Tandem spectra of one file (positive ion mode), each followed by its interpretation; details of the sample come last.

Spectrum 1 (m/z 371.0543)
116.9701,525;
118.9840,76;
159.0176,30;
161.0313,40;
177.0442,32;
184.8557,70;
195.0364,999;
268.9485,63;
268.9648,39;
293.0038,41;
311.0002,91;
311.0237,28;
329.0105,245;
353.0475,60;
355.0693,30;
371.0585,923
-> Reads as metal adduct ion. RT 111 s.

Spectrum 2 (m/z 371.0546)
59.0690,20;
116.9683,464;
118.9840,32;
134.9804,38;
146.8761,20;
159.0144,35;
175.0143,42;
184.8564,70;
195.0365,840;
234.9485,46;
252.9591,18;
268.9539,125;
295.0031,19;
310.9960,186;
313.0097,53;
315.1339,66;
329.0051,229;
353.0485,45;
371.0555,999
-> Reads as metal adduct ion. RT 67 s.

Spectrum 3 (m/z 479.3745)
97.1010,44 [C7H13+];
125.0602,174 [C7H9O2+];
125.0708,37;
153.0552,47 [C8H9O3+];
153.0930,41;
155.0708,134 [C8H11O3+];
165.0855,57;
167.0703,127 [C9H11O3+];
167.0797,72;
183.0702,45;
195.0282,70;
195.0604,31;
307.2986,58 [C21H39O+];
373.3452,107 [C26H45O+];
391.3514,318;
419.3540,999 [C27H47O3+];
433.3698,505 [C28H49O3+];
437.3774,278;
443.3498,47;
461.3589,350;
479.3748,710 [C29H51O5+ (precursor)]
-> Ion C29H51O5+, likely [M+H]+ of C29H50O5; structure open. RT 327 s.

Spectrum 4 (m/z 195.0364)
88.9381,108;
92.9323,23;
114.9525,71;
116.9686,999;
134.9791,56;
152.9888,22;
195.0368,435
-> Reads as inorganic or metal-containing ion. RT 184 s.

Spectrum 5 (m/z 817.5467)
163.1119,44 [C11H15O+];
184.0731,58 [C5H15NO4P+];
195.0371,33;
219.1744,105 [C15H23O+];
364.1851,33;
470.2263,40;
503.2949,20 [C29H44O5P+];
526.2975,59 [C30H43N2O4P+•];
576.2701,77 [C30H43NO8P+];
582.3649,21;
632.3299,123;
638.4583,25;
688.3978,317 [C38H59NO8P+];
697.5248,26;
744.4604,135 [C42H67NO8P+];
744.5003,20 [C43H71NO7P+];
757.5446,17;
799.5604,17;
800.5103,34;
800.5344,37;
800.5619,19;
817.5576,999 [C46H78N2O8P+ (precursor)]
-> Tentative composition C46H78N2O8P+. This ion alone may not settle the call. RT 306 s.

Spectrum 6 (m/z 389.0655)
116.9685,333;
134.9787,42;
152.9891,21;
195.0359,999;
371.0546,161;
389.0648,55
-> The ion at 195.0359 would be the monomer if this is a proton-bound dimer. Losses from the precursor: H2O to 371.0546. RT 69 s.

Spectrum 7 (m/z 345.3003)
57.0745,60;
67.0627,24;
69.0717,29;
71.0889,53;
83.0899,26;
85.1038,57;
95.0889,51;
97.1059,32;
99.1189,21;
109.1026,50;
123.1175,35;
235.2411,29;
253.2509,266;
271.2634,67 [C17H35O2+];
309.2418,21;
327.2907,999 [C20H39O3+];
328.0844,128;
345.3021,187 [C20H41O4+ (precursor)]
-> Tentatively the lipid MG 17:0 (C20H40O4, [M+H]+). This scan alone may not settle the call. RT 197 s.

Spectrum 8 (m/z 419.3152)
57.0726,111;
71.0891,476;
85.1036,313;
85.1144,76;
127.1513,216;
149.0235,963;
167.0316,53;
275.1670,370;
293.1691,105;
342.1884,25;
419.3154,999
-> Composition C26H43O4+; not identified further. This scan alone may not settle the call. RT 281 s.

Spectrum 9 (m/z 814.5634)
184.0728,162 [C5H15NO4P+];
629.5520,5;
796.5466,175 [C44H79NO9P+];
811.9725,7;
814.5587,999 [C44H81NO10P+ (precursor)]
-> Ion C44H81NO10P+, likely [M+H]+ of C44H80NO10P; structure open. Class: Glycerophospholipids. RT 231 s.

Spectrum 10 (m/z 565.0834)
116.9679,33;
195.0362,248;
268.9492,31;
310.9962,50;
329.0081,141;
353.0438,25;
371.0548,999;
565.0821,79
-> Tentative formulas, best first: C27H22N2O8PS+ (100% of fragment height). RT 173 s.

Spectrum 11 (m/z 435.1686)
83.0480,16;
117.0115,84;
135.0185,16;
147.0207,40 [C5H8O3P+];
159.0184,65;
165.0305,229 [C5H10O4P+];
183.0412,300;
215.0820,52;
229.0020,597 [C5H11O6P2+];
361.0989,51 [C15H23O6P2+];
375.1859,43;
379.1089,130 [C15H25O7P2+];
435.1712,999 [C19H33O7P2+ (precursor)]
-> Ion C19H33O7P2+, likely [M+H]+ of C19H32O7P2; structure open. RT 106 s.
Chance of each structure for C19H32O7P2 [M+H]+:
- 0.18 CC(C)(C)c1ccc(OP2OCC(CO)(COP(O)O)CO2)c(C(C)(C)C)c1 (in silico)
- 0.82 not listed

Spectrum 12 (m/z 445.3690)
69.0698,43 [C5H9+];
71.0890,44;
85.1031,16;
97.1051,103;
111.1163,119 [C8H15+];
127.1497,78;
137.0598,61 [C8H9O2+];
147.0219,105;
167.0704,591 [C9H11O3+];
179.0679,93;
195.0381,73;
205.1443,50;
219.1387,77 [C14H19O2+];
231.1453,277;
275.2084,29;
427.3557,484 [C29H47O2+];
427.3726,72;
445.3716,999 [C29H49O3+ (precursor)]
-> Ion C29H49O3+, likely [M+H]+ of C29H48O3; structure open. This scan alone may not settle the call. RT 227 s.
Chance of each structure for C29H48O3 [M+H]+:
- 0.28 b-hydroxy-4b-methyl-5a-cholest-7-ene-4a-carboxylate, CC(C)CCCC(C)C1CCC2C3=CCC4C(C)(CCC(O)C4(C)C(=O)O)C3CCC21C
- 0.72 not listed

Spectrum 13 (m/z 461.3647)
125.0599,28;
127.0402,48 [C6H7O3+];
137.0591,24;
149.1330,20;
153.0556,46 [C8H9O3+];
155.0664,38;
173.0972,35;
183.0666,58 [C9H11O4+];
195.0437,37;
293.2053,21;
383.3488,32;
401.3406,260 [C27H45O2+];
401.3720,33;
419.3542,893 [C27H47O3+];
443.3611,35;
461.3627,999 [C29H49O4+ (precursor)]
-> Tentative composition C29H49O4+. This scan alone may not settle the call. RT 251 s.

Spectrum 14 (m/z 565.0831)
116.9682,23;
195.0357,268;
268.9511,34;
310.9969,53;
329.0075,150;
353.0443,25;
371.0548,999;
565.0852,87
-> Tentative formulas, best first: C27H22N2O8PS+ (100% of fragment height). RT 224 s.

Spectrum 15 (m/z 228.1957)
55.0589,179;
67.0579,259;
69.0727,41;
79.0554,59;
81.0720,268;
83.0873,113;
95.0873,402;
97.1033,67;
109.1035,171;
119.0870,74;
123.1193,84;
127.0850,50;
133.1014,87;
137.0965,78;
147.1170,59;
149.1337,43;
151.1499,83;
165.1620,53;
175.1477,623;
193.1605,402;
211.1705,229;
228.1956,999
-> Composition C13H26NO2+; not identified further. This scan alone may not settle the call. RT 181 s.

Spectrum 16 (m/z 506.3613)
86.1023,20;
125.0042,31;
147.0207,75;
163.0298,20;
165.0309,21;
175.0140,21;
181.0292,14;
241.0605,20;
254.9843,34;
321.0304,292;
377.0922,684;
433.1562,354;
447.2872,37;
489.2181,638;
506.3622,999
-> Tentative composition C26H53NO6P+. Much of the strong signal is not assigned to this ion. RT 134 s.

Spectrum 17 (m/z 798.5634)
184.0726,181 [C9H12O4+•];
219.1760,8;
615.4510,8;
739.4240,13;
740.5471,9;
780.5539,324 [C44H79NO8P+];
798.5636,999 [C44H81NO9P+ (precursor)]
-> Probably PC 36:4;O, C44H80NO9P, as [M+H]+. RT 298 s.

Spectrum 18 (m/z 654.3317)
393.0869,41 [C15H23O8P2+];
525.1813,84 [C25H35O8P2+];
581.2447,394 [C29H43O8P2+];
637.3067,999 [C33H51O8P2+];
654.3359,173 [C33H54NO8P2+ (precursor)]
-> Tentatively CC(C)(C)c1ccc(OP2(=O)OCC3(CO2)COP(=O)(Oc2ccc(C(C)(C)C)cc2C(C)(C)C)OC3)c(C(C)(C)C)c1 (C33H50O8P2, [M+NH4]+). RT 168 s.
Chance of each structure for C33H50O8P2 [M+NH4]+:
- 0.63 CC(C)(C)c1ccc(OP2(=O)OCC3(CO2)COP(=O)(Oc2ccc(C(C)(C)C)cc2C(C)(C)C)OC3)c(C(C)(C)C)c1
- 0.37 not listed

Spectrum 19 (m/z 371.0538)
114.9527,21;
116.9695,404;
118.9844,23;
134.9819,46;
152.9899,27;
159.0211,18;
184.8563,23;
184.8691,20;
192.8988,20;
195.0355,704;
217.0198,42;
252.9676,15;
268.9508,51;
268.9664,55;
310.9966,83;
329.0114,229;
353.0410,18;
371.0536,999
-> Reads as metal adduct ion. RT 154 s.

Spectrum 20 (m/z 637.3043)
337.0234,44 [C11H15O8P2+];
393.0893,44 [C15H23O8P2+];
469.1176,28 [C21H27O8P2+];
525.1818,139 [C25H35O8P2+];
581.2443,482 [C29H43O8P2+];
619.0109,12;
635.2951,12;
637.3051,999 [C33H51O8P2+ (precursor)]
-> Tentative composition C33H51O8P2+. This ion alone may not settle the call. RT 167 s.

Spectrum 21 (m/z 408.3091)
81.0208,110 [C4H3NO+•];
94.0285,55 [C5H4NO+];
116.9683,29;
122.0584,37;
150.0877,48;
164.1056,73 [C8H15NNaO+];
165.1106,33;
178.1197,83 [C9H17NNaO+];
192.1362,46 [C10H19NNaO+];
195.0355,54;
206.1509,67 [C11H21NNaO+];
220.1665,52 [C12H23NNaO+];
221.1749,690 [C11H25O4+];
222.1841,94 [C12H25NNaO+];
236.1619,57 [C12H23NNaO2+];
248.1627,73 [C13H23NNaO2+];
249.1741,30;
250.1776,999 [C13H25NNaO2+];
266.1743,348 [C13H25NNaO3+];
362.3037,220 [C21H41NNaO2+];
406.2903,217;
408.3075,591 [C22H43NNaO4+ (precursor)]
-> Tentative composition C22H43NNaO4+. This scan alone may not settle the call. RT 182 s.

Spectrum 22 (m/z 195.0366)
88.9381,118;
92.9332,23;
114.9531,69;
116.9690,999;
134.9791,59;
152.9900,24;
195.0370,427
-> Reads as inorganic or metal-containing ion. RT 174 s.

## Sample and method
Organism listed for the study: Homo sapiens/Rattus norvegicus
Sample: method: QTOF positive mode
Project: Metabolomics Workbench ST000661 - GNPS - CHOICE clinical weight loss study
